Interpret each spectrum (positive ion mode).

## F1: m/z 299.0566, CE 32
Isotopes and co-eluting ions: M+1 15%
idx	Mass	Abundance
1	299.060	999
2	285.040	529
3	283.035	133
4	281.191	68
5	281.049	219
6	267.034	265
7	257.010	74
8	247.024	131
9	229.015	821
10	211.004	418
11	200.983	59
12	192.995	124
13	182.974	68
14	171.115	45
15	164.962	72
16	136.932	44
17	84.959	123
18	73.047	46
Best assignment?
No confident match or formula. It comes off at 533 s.

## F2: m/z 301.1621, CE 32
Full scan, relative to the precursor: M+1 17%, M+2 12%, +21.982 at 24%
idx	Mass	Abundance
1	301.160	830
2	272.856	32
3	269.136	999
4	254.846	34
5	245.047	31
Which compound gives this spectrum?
Mass differences fit CH4O to 269.136. Ranked ion formulas (unconfirmed): C19H25OS+ 0.44. It comes off at 533 s.

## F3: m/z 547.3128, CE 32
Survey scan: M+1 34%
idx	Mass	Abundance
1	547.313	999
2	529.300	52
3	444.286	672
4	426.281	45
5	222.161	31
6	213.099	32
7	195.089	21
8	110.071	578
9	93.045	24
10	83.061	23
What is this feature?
The ion is C28H43N4O7+. Likely class: Carboxylic acids and derivatives. A better scan would help confirm this. It comes off at 533 s.
Peak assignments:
  547.313 = C28H43N4O7+ (precursor)
  444.286 = C25H38N3O4+ (loss of C3H5NO3)
  222.161 = C12H20N3O+
  213.099 = C8H13N4O3+
  110.071 = C5H8N3+

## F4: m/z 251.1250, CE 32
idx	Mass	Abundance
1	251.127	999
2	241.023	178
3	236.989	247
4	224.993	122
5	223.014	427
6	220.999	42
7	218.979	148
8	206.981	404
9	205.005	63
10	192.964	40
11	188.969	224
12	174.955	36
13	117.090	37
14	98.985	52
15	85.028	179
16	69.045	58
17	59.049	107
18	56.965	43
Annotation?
Low-mass fragments fit 85.028 C4H5O2+, 69.045 C3H5N2+, 59.049 C3H7O+. The spectrum may be mixed. It comes off at 533 s.

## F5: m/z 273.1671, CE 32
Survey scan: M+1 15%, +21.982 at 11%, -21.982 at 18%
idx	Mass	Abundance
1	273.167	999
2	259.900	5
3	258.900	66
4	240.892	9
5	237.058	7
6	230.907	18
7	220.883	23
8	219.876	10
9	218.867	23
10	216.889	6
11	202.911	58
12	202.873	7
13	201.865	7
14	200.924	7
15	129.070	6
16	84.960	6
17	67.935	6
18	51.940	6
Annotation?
Likely inorganic or metal-containing ion. It comes off at 534 s.

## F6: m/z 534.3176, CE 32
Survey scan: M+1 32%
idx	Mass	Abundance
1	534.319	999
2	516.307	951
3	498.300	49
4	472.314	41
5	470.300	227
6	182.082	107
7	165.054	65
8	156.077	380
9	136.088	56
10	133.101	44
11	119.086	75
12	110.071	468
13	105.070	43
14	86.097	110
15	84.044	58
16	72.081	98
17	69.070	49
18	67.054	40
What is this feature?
Mass differences fit H2O to 516.307. Ranked ion formulas (unconfirmed): C28H44N3O7+ 0.81. Top candidate: [M+H]+ of C28H43N3O7. Under C28H44N3O7+: main product ions: 516.307 C28H42N3O6+, 165.054 C9H9O3+, 156.077 C6H10N3O2+, 133.101 C10H13+, 119.086 C9H11+, 110.071 C5H8N3+, 105.070 C8H9+, 86.097 C5H12N+, 84.044 C4H6NO+, 72.081 C4H10N+, 69.070 C5H9+, 67.054 C5H7+. It comes off at 534 s.

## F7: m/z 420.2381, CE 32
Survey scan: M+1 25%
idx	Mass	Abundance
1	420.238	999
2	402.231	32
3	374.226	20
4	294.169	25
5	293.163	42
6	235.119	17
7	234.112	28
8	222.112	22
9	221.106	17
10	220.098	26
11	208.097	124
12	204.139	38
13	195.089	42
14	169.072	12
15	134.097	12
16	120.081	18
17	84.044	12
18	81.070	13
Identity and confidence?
Likely formula C23H33NO6 ([M+H]+, ion C23H34NO6+). It comes off at 534 s.
Peak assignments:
  420.238 = C23H34NO6+ (precursor)
  294.169 = C16H24NO4+ (loss of C7H10O2)
  293.163 = C16H23NO4+•
  234.112 = C13H16NO3+ (loss of C10H18O3)
  222.112 = C12H16NO3+ (loss of C11H18O3)
  221.106 = C12H15NO3+•
  220.098 = C12H14NO3+
  208.097 = C11H14NO3+
  204.139 = C13H18NO+
  195.089 = C10H13NO3+•
  169.072 = C5H13O6+
  134.097 = C9H12N+
  120.081 = C8H10N+
  84.044 = C4H6NO+
  81.070 = C6H9+

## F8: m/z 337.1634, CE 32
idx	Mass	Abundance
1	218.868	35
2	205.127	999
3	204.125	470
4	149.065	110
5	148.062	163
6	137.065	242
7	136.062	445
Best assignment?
Low-mass fragments fit 148.062 C6H6N5+, 136.062 C5H6N5+. The spectrum may be mixed. It comes off at 534 s.

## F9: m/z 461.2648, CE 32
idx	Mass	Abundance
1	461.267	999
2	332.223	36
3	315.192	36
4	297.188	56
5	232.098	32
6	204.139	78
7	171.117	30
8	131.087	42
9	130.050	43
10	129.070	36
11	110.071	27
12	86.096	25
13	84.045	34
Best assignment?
Ion formula probably C25H37N2O6+. It comes off at 535 s.
Peak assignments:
  461.267 = C25H37N2O6+ (precursor)
  332.223 = C20H30NO3+ (loss of C5H7NO3)
  315.192 = C15H27N2O5+ (loss of C10H10O)
  232.098 = C13H14NO3+
  204.139 = C13H18NO+
  171.117 = C13H15+
  130.050 = C5H8NO3+
  129.070 = C10H9+
  86.096 = C5H12N+
  84.045 = C4H6NO+

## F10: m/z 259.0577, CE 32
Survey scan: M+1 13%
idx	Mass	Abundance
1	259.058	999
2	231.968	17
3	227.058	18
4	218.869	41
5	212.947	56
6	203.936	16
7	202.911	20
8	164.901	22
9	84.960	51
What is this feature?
Likely inorganic or metal-containing ion. It comes off at 536 s.

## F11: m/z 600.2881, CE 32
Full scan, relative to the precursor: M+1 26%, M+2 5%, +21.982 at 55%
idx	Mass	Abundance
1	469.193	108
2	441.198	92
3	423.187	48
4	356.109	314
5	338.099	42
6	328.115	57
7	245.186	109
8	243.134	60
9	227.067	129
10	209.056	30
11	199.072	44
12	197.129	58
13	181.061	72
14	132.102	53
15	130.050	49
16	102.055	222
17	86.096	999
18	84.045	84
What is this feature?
Likely formula C26H41N5O11 ([M+H]+, ion C26H42N5O11+). It comes off at 536 s.
Peak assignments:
  469.193 = C20H29N4O9+ (loss of C6H13NO2)
  441.198 = C19H29N4O8+ (loss of C7H13NO3)
  356.109 = C14H18N3O8+
  338.099 = C14H16N3O7+
  328.115 = C13H18N3O7+
  245.186 = C12H25N2O3+
  243.134 = C11H19N2O4+
  227.067 = C9H11N2O5+
  199.072 = C8H11N2O4+
  197.129 = C10H17N2O2+
  181.061 = C8H9N2O3+
  132.102 = C6H14NO2+
  130.050 = C5H8NO3+
  102.055 = C4H8NO2+
  86.096 = C5H12N+
  84.045 = C4H6NO+

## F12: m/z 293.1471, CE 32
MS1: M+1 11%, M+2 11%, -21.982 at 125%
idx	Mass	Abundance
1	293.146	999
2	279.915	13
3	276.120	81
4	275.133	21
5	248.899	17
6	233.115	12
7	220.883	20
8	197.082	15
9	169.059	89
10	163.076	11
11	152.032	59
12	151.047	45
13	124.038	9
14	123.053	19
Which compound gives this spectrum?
Tentatively the lipid FA 8:1 amide of glutamine (C13H22N2O4, [M+Na]+). It comes off at 536 s.
Peak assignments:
  293.146 = C13H22N2NaO4+ (precursor)
  276.120 = C13H19NNaO4+ (loss of NH3)
  233.115 = C12H18NaO3+ (loss of CH4N2O)
  197.082 = C10H13O4+ (loss of C3H9N2Na)
  169.059 = C5H10N2NaO3+ (loss of C8H12O)
  163.076 = C10H11O2+ (loss of C3H11N2NaO2)
  152.032 = C5H7NNaO3+ (loss of C8H15NO)
  151.047 = C5H8N2NaO2+ (loss of C8H14O2)
  124.038 = C4H7NNaO2+ (loss of C9H15NO2)
  123.053 = C4H8N2NaO+ (loss of C9H14O3)

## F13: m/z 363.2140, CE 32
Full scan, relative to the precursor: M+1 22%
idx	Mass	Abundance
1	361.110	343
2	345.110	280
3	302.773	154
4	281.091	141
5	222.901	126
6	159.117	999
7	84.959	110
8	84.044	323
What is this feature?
Low-mass fragments fit 159.117 C12H15+, 84.044 C4H6NO+. It comes off at 536 s.

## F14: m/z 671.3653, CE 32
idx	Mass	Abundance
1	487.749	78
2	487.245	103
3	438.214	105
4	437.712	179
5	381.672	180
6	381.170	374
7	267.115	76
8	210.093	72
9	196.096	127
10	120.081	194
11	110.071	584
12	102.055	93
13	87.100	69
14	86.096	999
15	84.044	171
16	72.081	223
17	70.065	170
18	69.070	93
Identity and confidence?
Low-mass fragments fit 120.081 C8H10N+, 110.071 C5H8N3+, 102.055 C4H8NO2+, 86.096 C5H12N+, 84.044 C4H6NO+, 72.081 C4H10N+, 70.065 C4H8N+, 69.070 C5H9+. Ranked ion formulas (unconfirmed): C35H51N4O9+ 0.33. The spectrum may be mixed. It comes off at 538 s.

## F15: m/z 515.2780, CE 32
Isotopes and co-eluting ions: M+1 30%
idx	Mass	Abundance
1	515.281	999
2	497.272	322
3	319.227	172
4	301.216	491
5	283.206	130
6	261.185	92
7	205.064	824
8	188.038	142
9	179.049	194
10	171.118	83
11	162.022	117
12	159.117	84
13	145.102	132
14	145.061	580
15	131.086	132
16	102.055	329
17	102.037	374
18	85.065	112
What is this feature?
Ion formula probably C25H43N2O7S+. Likely class: Carboxylic acids and derivatives. It comes off at 538 s.
Peak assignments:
  515.281 = C25H43N2O7S+ (precursor)
  319.227 = C20H31O3+ (loss of C5H12N2O4S)
  301.216 = C20H29O2+
  283.206 = C20H27O+
  261.185 = C17H25O2+
  188.038 = C7H10NO3S+
  162.022 = C5H8NO3S+
  159.117 = C12H15+
  145.102 = C11H13+
  145.061 = C5H9N2O3+
  131.086 = C10H11+
  102.055 = C4H8NO2+
  102.037 = C4H8NS+
  85.065 = C5H9O+

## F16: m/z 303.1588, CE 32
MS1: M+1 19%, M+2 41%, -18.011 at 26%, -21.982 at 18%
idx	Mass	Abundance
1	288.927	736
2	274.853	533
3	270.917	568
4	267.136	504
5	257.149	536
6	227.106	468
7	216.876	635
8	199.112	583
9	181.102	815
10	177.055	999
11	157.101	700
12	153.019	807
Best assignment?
Ion formula probably C18H23O4+. It comes off at 538 s.
Possible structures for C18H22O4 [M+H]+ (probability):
  Applanatine D, Cc1c2c(cc3c1CC1(C)COC(C)(C)OC31)C(=O)OCC2: 0.11
  not listed: 0.89
Peak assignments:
  227.106 = C15H15O2+ (loss of C3H8O2)
  199.112 = C14H15O+ (loss of C4H8O3)
  181.102 = C14H13+ (loss of C4H10O4)
  177.055 = C10H9O3+ (loss of C8H14O)
  157.101 = C12H13+ (loss of C6H10O4)
  153.019 = C7H5O4+ (loss of C11H18)

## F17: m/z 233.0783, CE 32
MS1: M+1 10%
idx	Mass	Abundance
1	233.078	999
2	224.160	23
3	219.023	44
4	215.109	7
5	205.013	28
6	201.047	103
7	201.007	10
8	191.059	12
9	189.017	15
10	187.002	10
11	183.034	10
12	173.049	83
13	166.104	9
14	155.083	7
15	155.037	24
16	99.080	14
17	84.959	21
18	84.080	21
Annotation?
Low-mass fragments fit 99.080 C6H11O+, 84.080 C5H10N+. It comes off at 539 s.

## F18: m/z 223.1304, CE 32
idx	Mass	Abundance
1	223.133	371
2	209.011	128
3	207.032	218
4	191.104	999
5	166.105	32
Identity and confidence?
Likely formula C11H20O3 ([M+Na]+, ion C11H20NaO3+). The spectrum may be mixed. It comes off at 539 s.
Peak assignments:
  223.133 = C11H20NaO3+ (precursor)
  191.104 = C10H16NaO2+ (loss of CH4O)

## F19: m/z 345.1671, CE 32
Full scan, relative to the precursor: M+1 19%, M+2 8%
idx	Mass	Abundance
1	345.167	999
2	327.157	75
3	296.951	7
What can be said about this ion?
Ion formula probably C18H26NaO5+. It comes off at 539 s.
Possible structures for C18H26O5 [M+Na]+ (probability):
  Zeranol, CC1CCCC(O)CCCCCc2cc(O)cc(O)c2C(=O)O1: 0.16
  not listed: 0.84
Peak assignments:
  345.167 = C18H26NaO5+ (precursor)
  327.157 = C18H24NaO4+ (loss of H2O)

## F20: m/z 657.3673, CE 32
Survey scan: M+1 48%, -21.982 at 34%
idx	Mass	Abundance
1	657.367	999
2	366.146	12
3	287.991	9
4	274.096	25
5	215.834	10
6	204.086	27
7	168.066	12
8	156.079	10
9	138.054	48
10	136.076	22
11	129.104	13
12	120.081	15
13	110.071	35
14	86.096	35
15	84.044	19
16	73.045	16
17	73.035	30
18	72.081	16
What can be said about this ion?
Low-mass fragments fit 168.066 C8H10NO3+, 136.076 C8H10NO+, 120.081 C8H10N+, 110.071 C5H8N3+, 86.096 C5H12N+, 84.044 C4H6NO+, 72.081 C4H10N+. It comes off at 539 s.

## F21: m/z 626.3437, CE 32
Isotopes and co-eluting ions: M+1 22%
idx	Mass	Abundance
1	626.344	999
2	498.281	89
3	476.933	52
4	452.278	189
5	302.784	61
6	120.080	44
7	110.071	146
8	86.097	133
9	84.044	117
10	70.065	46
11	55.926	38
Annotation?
Low-mass fragments fit 120.080 C8H10N+, 110.071 C5H8N3+, 86.097 C5H12N+, 84.044 C4H6NO+, 70.065 C4H8N+. Ranked ion formulas (unconfirmed): C34H48N3O8+ 0.41. It comes off at 539 s.

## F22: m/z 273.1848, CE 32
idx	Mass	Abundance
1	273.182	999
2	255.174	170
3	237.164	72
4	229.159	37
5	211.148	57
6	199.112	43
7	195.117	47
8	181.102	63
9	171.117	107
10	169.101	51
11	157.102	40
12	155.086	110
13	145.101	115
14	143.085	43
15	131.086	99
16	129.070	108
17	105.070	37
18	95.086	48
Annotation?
Mass differences fit H2O to 255.174, 2 H2O to 237.164. Ranked ion formulas (unconfirmed): C18H25O2+ 0.97. Under C18H25O2+: assigned ions: 255.174 C18H23O+, 237.164 C18H21+, 229.159 C16H21O+, 211.148 C16H19+, 199.112 C14H15O+, 195.117 C15H15+, 171.117 C13H15+, 169.101 C13H13+, 157.102 C12H13+, 155.086 C12H11+, 145.101 C11H13+, 143.085 C11H11+, 131.086 C10H11+, 129.070 C10H9+, 105.070 C8H9+, 95.086 C7H11+. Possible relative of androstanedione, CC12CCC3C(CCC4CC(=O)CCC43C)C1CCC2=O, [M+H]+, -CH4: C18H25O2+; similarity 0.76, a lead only. The spectrum may be mixed. It comes off at 540 s.

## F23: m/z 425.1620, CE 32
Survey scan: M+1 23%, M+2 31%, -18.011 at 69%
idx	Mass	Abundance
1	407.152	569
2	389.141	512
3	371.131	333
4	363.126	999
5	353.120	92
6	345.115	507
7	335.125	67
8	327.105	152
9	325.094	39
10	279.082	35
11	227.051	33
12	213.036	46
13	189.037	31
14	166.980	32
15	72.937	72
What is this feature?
Mass differences fit H2O to 407.152, 2 H2O to 389.141, 3 H2O to 371.131. It comes off at 541 s.

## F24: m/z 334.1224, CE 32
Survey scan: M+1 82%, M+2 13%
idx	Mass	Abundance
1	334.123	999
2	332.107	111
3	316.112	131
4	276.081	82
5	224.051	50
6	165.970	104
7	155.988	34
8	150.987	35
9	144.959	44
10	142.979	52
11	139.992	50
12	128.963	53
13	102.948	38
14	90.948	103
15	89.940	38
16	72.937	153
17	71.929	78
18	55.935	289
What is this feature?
Mass differences fit H2O to 316.112. It comes off at 541 s.

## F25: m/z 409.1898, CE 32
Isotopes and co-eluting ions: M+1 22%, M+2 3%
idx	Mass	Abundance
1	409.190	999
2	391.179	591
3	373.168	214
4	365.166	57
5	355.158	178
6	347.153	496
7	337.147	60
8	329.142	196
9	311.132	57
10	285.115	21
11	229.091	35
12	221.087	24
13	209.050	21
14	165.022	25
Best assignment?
Likely metal adduct ion. It comes off at 542 s.

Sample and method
MS platform: Thermo Q Exactive HF-X Orbitrap
Study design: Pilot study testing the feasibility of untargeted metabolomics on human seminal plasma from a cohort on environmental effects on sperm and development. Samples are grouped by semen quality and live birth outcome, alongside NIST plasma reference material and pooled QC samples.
Run type: pooled QC
This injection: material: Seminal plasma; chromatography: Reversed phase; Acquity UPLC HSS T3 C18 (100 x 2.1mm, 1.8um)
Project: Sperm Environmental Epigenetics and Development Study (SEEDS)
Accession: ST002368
